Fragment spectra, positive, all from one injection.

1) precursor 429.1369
high [over 40%] at m/z 429.137 [precursor].
mid [10 to 40%] at m/z 205.047 [C9H10NaO4+] / 267.084 [C11H16NaO6+].
low [up to 10%] at m/z 85.029 [C4H5O2+] / 97.028 [C5H5O2+] / 127.039 [C6H7O3+] / 136.062 / 185.042 [C6H10NaO5+] / 266.075 / 308.976.
Result: Tentatively COc1cc(C(O)C(O)CO)cc(OC)c1OC1OC(CO)C(O)C(O)C1O or a related isomer (C17H26O11, [M+Na]+). Likely class: Organooxygen compounds. RT 21 s.
Candidates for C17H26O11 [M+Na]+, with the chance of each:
- COc1cc(C(O)C(O)CO)cc(OC)c1OC1OC(CO)C(O)C(O)C1O (0.65)
- not listed (0.35)

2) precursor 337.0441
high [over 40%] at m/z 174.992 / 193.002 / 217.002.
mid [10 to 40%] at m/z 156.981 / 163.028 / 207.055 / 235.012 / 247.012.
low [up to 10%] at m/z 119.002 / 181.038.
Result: Reads as metal adduct ion. RT 21 s.

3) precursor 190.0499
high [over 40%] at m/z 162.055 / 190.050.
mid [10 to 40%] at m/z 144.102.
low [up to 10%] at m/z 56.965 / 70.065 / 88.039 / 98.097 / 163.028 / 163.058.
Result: Mass differences fit CO to 162.055. Formula: undetermined. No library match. RT 23 s.

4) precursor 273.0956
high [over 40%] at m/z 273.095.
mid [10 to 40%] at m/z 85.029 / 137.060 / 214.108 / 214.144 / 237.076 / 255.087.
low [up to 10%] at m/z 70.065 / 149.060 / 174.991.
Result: Mass differences fit 2 H2O to 237.076. Fragments with one fitting formula: 137.060 C8H9O2+, 85.029 C4H5O2+, 70.065 C4H8N+. Possible markers: 70.065 (proline immonium). Formula: undetermined. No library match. RT 24 s.

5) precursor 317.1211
high [over 40%] at m/z 203.053 [C6H12NaO6+] / 317.121 [precursor].
low [up to 10%] at m/z 104.107 / 116.070 / 123.044 [C7H7O2+] / 126.055 / 151.039 / 158.996 / 214.963 / 299.074.
Result: C12H22NaO8+; most likely C12H22O8 as [M+Na]+. No structure assigned. RT 24 s.

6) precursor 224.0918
high [over 40%] at m/z 178.073 / 224.093 [precursor].
mid [10 to 40%] at m/z 87.044 [C4H7O2+] / 138.055 [C7H8NO2+] / 178.087 [C10H12NO2+] / 206.081 [C11H12NO3+] / 206.117.
low [up to 10%] at m/z 100.076 [C5H10NO+] / 123.044 [C7H7O2+] / 165.055 [C9H9O3+].
Result: C11H14NO4+; most likely C11H13NO4 as [M+H]+. No structure assigned. RT 25 s.

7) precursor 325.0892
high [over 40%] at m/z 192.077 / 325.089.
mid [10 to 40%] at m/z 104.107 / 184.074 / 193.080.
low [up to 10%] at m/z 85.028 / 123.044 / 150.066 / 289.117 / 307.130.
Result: Tentative composition C13H18NaO8+. A better scan would help confirm this. RT 26 s.

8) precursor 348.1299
high [over 40%] at m/z 216.088 [C10H10N5O+] / 348.132 [precursor].
mid [10 to 40%] at m/z 176.082 [C9H10N3O+] / 203.093 [C10H11N4O+] / 214.061 [C11H8N3O2+] / 303.109 [C14H15N4O4+].
low [up to 10%] at m/z 123.044 [C7H7O2+] / 188.082 [C10H10N3O+] / 259.083 [C12H11N4O3+] / 277.093 [C12H13N4O4+].
Result: [M+H]+ of C15H17N5O5; probably Kinetin Riboside, OCC1OC(n2cnc3c(NCc4ccco4)ncnc32)C(O)C1O or a near isomer. RT 26 s.
Candidates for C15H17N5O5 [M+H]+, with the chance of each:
- Kinetin Riboside, OCC1OC(n2cnc3c(NCc4ccco4)ncnc32)C(O)C1O (0.47)
- CC#Cc1nc(N)c2c(C(N)=O)cn(C3OC(CO)C(O)C3O)c2n1 (0.06)
- not listed (0.47)

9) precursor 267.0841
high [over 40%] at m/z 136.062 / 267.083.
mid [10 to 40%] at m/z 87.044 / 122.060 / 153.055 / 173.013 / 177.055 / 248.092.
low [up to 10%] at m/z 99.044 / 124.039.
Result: Tentative composition C11H16NaO6+. Another ion of the same compound would help confirm this. RT 26 s.

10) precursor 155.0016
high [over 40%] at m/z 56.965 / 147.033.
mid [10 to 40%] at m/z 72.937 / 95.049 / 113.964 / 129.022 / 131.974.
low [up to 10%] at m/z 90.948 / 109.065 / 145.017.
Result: Reads as calcium adduct ion (CaC5H7O3+). RT 27 s.

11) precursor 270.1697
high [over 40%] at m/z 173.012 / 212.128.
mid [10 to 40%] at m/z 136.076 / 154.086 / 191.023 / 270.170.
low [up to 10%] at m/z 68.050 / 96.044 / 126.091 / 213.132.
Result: Fragments with one fitting formula: 154.086 C8H12NO2+, 136.076 C8H10NO+, 126.091 C7H12NO+, 96.044 C5H6NO+, 68.050 C4H6N+. Formula: undetermined. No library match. RT 27 s.

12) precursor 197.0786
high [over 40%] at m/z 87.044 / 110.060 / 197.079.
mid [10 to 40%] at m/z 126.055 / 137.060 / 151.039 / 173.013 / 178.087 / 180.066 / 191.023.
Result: Tentative composition C8H14NaO4+. Another ion of the same compound would help confirm this. RT 28 s.

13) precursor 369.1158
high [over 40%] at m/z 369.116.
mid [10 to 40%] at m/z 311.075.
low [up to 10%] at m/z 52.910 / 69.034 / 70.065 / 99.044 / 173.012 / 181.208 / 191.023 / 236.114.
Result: Fragments with one fitting formula: 99.044 C5H7O2+, 70.065 C4H8N+, 69.034 C4H5O+. Possible markers: 70.065 (proline immonium). Formula: undetermined. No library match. RT 28 s.

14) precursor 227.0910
high [over 40%] at m/z 167.070 [C9H11O3+] / 227.090 [precursor].
mid [10 to 40%] at m/z 109.029 [C6H5O2+] / 113.964 / 121.065 [C8H9O+] / 126.055 / 149.060 [C9H9O2+] / 177.055 [C10H9O3+] / 181.050 [C9H9O4+] / 184.061.
Result: C11H15O5+; most likely C11H14O5 as [M+H]+. No structure assigned. RT 28 s.

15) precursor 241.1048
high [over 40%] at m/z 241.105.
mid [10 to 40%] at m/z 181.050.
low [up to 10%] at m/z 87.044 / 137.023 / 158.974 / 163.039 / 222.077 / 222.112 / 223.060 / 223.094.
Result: Mass differences fit H2O to 223.094. Fragments with one fitting formula: 87.044 C4H7O2+. Formula: undetermined. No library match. RT 29 s.

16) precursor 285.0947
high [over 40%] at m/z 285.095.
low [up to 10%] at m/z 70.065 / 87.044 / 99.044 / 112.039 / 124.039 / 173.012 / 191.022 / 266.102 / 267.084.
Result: Mass differences fit H2O to 267.084. Fragments with one fitting formula: 124.039 C6H6NO2+, 112.039 C5H6NO2+, 99.044 C5H7O2+, 87.044 C4H7O2+, 70.065 C4H8N+. Possible markers: 70.065 (proline immonium). Formula: undetermined. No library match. RT 29 s.

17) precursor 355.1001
high [over 40%] at m/z 205.047 [C9H10NaO4+] / 266.076 [C11H15NaO6+•] / 355.100 [precursor].
low [up to 10%] at m/z 267.081.
Result: Tentatively Leonuriside A, COc1cc(O)cc(OC)c1OC1OC(CO)C(O)C(O)C1O or a related isomer (C14H20O9, [M+Na]+). A better scan would help confirm this. RT 29 s.
Candidates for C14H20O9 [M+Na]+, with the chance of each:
- Koaburaside, COc1cc(OC2OC(CO)C(O)C(O)C2O)cc(OC)c1O (0.09)
- Leonuriside A, COc1cc(O)cc(OC)c1OC1OC(CO)C(O)C(O)C1O (0.05)
- not listed (0.86)

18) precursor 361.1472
high [over 40%] at m/z 361.148 [precursor].
mid [10 to 40%] at m/z 203.053 [C6H12NaO6+].
low [up to 10%] at m/z 104.107 / 123.044 [C7H7O2+] / 163.039 [C9H7O3+] / 181.050 [C9H9O4+] / 187.039 [C11H7O3+] / 209.043 / 216.980 / 329.084.
Result: Tentative composition C14H26NaO9+. A better scan would help confirm this. RT 30 s.
Candidates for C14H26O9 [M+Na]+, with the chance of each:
- CCCC(O)(C(=O)OC)C(C)OC1OC(CO)C(O)C(O)C1O (0.13)
- CC1OC(C)(C)C(O)C(O)C1OC1OC(CO)C(O)C(O)C1O (0.03)
- not listed (0.84)

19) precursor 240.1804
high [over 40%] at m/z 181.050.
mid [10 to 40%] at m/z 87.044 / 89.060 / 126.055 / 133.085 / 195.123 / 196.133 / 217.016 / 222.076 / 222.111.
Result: Composition C10H26NO5+; not identified further. A better scan would help confirm this. RT 30 s.

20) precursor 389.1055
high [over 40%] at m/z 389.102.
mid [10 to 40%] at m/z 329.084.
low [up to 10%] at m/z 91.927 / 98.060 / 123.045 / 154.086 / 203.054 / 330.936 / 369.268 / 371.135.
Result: Mass differences fit C2H4O2 to 329.084. Fragments with one fitting formula: 123.045 C7H7O2+, 98.060 C5H8NO+. Formula: undetermined. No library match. RT 31 s.

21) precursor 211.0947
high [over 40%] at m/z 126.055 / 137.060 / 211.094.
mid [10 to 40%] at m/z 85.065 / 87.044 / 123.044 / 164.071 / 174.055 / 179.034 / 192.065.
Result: Fragments with one fitting formula: 123.044 C7H7O2+, 87.044 C4H7O2+, 85.065 C5H9O+. Formula: undetermined. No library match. RT 31 s.

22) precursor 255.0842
high [over 40%] at m/z 255.084 [precursor].
mid [10 to 40%] at m/z 87.044 [C4H7O2+] / 123.044 [C7H7O2+] / 125.023 [C6H5O3+] / 137.060 [C8H9O2+] / 151.075 [C9H11O2+] / 165.089 [C8H14NaO2+] / 167.070 [C9H11O3+] / 236.092 / 237.075.
Result: Tentative composition C10H16NaO6+. A better scan would help confirm this. RT 32 s.

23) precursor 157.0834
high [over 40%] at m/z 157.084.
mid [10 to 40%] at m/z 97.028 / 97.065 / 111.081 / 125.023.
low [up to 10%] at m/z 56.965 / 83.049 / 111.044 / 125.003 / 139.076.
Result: Tentative composition C6H14NaO3+. A better scan would help confirm this. RT 32 s.

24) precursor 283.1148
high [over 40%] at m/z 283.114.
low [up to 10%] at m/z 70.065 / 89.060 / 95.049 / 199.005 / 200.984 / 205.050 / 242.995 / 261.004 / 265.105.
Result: Mass differences fit H2O to 265.105. Fragments with one fitting formula: 95.049 C6H7O+, 89.060 C4H9O2+, 70.065 C4H8N+. Possible markers: 89.060 (polyethylene glycol unit), 70.065 (proline immonium). Formula: undetermined. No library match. RT 33 s.

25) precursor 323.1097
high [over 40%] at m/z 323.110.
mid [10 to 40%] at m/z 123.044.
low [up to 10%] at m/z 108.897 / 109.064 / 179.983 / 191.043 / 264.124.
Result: Reads as siloxane background ion. A better scan would help confirm this. RT 33 s.

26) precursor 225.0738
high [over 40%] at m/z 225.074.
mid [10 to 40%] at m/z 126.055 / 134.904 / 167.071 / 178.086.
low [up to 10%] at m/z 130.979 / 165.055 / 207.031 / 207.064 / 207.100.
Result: Tentative composition C9H14NaO5+. Another ion of the same compound would help confirm this. RT 34 s.

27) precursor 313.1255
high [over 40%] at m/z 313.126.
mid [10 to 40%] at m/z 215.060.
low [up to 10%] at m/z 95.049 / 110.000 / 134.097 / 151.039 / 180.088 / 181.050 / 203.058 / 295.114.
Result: Mass differences fit H2O to 295.114. Fragments with one fitting formula: 134.097 C9H12N+, 95.049 C6H7O+. Formula: undetermined. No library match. RT 35 s.

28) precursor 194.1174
high [over 40%] at m/z 135.044 [C8H7O2+] / 194.118 [precursor].
mid [10 to 40%] at m/z 58.066 [C3H8N+] / 188.925.
low [up to 10%] at m/z 87.044 [C4H7O2+] / 105.070 [C8H9+] / 133.065 [C9H9O+] / 161.060 / 165.055 / 170.914.
Result: Tentatively (4-carboxyphenyl)methyl-trimethylazanium, C[N+](C)(C)Cc1ccc(C(=O)O)cc1 or a related isomer (C11H16NO2, [M]+). RT 36 s.
Candidates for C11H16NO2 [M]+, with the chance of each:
- (4-carboxyphenyl)methyl-trimethylazanium, C[N+](C)(C)Cc1ccc(C(=O)O)cc1 (0.47)
- (3-carboxyphenyl)methyl-trimethylazanium, C[N+](C)(C)Cc1cccc(C(=O)O)c1 (0.03)
- not listed (0.50)

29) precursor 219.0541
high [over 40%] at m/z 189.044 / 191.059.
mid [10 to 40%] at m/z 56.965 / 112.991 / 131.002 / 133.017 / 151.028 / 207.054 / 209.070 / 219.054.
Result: Reads as calcium adduct ion (CaC7H15O5+). RT 37 s.

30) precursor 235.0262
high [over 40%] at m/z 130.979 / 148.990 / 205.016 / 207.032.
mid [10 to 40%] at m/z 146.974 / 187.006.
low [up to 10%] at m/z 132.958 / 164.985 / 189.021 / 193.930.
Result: Reads as iron adduct ion (FeC7H15O5+). RT 38 s.

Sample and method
Mass spectrometer: Q Exactive
Method: C18 RP-UHPLC Q Exactive positive
Run type: blank
Data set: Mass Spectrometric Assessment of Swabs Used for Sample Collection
